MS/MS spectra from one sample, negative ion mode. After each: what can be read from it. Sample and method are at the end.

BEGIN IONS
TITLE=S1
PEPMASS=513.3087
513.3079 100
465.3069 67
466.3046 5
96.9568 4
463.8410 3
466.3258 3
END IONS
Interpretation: Mass differences fit CH4S to 465.3069. Formula candidates: C28H41N4O5-, score 0.08. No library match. Retention time: 0.5 min.

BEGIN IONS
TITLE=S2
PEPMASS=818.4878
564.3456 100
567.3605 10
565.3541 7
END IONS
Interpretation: [M+Cl]- of C48H69N3O6, probably Irganox 3114, CC(C)(C)c1cc(Cn2c(=O)n(Cc3cc(C(C)(C)C)c(O)c(C(C)(C)C)c3)c(=O)n(Cc3cc(C(C)(C)C)c(O)c(C(C)(C)C)c3)c2=O)cc(C(C)(C)C)c1O. Confidence 0.81. Retention time: 0.5 min.

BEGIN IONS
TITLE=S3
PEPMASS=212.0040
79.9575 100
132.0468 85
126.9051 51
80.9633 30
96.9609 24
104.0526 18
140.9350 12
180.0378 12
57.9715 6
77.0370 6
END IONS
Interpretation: The ion is C8H6NO4S-. This scan alone may not settle the call. Retention time: 0.5 min.

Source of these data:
Source: Homo sapiens
Acquired on: ABI Sciex 6600 TripleTOF
Strain: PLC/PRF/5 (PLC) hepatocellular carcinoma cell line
Genotype: circLARP2 knockout
Material: Cultured cells
Sample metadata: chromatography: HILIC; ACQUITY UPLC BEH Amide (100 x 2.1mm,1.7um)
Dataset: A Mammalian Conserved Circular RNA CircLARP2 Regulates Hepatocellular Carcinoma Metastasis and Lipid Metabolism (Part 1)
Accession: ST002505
